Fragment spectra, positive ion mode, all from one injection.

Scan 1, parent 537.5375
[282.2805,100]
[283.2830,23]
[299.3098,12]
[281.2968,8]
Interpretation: Tentatively N-[2-(hexadecanoylamino)ethyl]hexadecanamide, CCCCCCCCCCCCCCCC(=O)NCCNC(=O)CCCCCCCCCCCCCCC or a related isomer (C34H68N2O2, [M+H]+). Class: Fatty Acyls. RT = 675 s.
Structure candidates for C34H68N2O2 [M+H]+, most likely first: N-[2-(hexadecanoylamino)ethyl]hexadecanamide, CCCCCCCCCCCCCCCC(=O)NCCNC(=O)CCCCCCCCCCCCCCC, p=0.67; none of these, p=0.33

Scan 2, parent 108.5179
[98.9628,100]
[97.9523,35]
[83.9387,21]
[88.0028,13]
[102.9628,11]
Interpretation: Reads as inorganic or metal-containing ion. A better scan would help confirm this. RT = 732 s

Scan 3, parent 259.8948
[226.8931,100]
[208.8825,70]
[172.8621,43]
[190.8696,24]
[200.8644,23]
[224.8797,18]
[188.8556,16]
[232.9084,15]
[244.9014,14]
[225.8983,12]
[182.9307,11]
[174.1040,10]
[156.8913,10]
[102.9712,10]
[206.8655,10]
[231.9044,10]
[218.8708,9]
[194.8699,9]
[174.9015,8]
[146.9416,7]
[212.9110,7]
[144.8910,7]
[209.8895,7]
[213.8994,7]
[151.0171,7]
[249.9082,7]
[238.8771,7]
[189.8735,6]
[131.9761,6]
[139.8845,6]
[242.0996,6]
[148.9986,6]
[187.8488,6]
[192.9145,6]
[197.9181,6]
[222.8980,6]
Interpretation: Reads as inorganic or metal-containing ion. RT = 739 s

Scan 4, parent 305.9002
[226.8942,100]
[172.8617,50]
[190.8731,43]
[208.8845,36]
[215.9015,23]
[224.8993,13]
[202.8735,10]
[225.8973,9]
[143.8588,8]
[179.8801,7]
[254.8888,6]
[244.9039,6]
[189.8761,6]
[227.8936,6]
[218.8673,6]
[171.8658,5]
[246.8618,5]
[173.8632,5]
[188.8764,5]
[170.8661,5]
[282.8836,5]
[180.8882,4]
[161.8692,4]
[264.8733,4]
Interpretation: Reads as inorganic or metal-containing ion. RT = 742 s

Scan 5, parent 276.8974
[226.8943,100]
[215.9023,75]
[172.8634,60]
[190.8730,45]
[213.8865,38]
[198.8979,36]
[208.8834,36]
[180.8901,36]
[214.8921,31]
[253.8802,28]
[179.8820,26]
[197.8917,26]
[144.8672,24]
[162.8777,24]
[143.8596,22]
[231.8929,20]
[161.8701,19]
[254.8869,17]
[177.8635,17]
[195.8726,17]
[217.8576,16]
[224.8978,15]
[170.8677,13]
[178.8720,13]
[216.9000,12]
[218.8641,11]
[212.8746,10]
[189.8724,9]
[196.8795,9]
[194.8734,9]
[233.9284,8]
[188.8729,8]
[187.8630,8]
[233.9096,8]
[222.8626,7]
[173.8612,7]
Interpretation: Reads as inorganic or metal-containing ion. RT = 743 s

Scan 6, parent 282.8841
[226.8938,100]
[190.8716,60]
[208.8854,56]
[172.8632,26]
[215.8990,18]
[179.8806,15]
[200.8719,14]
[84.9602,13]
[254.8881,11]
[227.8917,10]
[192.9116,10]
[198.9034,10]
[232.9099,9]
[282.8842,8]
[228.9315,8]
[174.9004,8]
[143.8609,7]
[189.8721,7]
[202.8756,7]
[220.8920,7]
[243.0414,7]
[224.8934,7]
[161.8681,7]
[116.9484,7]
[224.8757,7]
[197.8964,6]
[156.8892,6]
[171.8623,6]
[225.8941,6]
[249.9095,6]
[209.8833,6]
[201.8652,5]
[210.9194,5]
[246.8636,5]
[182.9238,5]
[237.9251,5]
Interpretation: Reads as inorganic or metal-containing ion. RT = 745 s

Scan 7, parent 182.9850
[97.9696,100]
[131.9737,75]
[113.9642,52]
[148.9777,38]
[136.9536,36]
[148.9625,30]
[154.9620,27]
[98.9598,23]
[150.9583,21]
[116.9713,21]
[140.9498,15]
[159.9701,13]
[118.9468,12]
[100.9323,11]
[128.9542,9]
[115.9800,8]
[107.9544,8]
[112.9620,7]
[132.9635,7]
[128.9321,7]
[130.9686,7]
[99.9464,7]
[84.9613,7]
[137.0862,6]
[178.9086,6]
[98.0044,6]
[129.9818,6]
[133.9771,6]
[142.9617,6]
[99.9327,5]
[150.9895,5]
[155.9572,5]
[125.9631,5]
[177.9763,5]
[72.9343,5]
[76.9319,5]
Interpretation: Reads as inorganic or metal-containing ion. RT = 746 s

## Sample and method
Source: Homo sapiens
Acquired on: maXis
Clinical group: healthy
Material: breast milk
Extract: methanol-water (4:1)
Method: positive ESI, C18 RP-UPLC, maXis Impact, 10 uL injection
